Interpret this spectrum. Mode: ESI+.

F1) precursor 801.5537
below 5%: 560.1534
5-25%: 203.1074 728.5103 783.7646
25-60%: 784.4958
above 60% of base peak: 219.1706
[M+NH4]+ of C48H69N3O6; best candidate, uncertain: Irganox 3114, CC(C)(C)c1cc(Cn2c(=O)n(Cc3cc(C(C)(C)C)c(O)c(C(C)(C)C)c3)c(=O)n(Cc3cc(C(C)(C)C)c(O)c(C(C)(C)C)c3)c2=O)cc(C(C)(C)C)c1O. Likely class: Benzene and substituted derivatives. This scan alone may not settle the call. RT = 14.2 min.
Peak assignments: m/z 203.1074 C13H15O2+ | m/z 219.1706 C10H23N2O3+
Ranked candidates for C48H69N3O6 [M+NH4]+: Irganox 3114, CC(C)(C)c1cc(Cn2c(=O)n(Cc3cc(C(C)(C)C)c(O)c(C(C)(C)C)c3)c(=O)n(Cc3cc(C(C)(C)C)c(O)c(C(C)(C)C)c3)c2=O)cc(C(C)(C)C)c1O: 61% | other: 39%

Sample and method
Organism or sample type: Homo sapiens
MS platform: LTQ Velos ETD
Clinical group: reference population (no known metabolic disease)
Material: cerebrospinal fluid
Method: lipidomics LC-MS/MS positive mode
Project: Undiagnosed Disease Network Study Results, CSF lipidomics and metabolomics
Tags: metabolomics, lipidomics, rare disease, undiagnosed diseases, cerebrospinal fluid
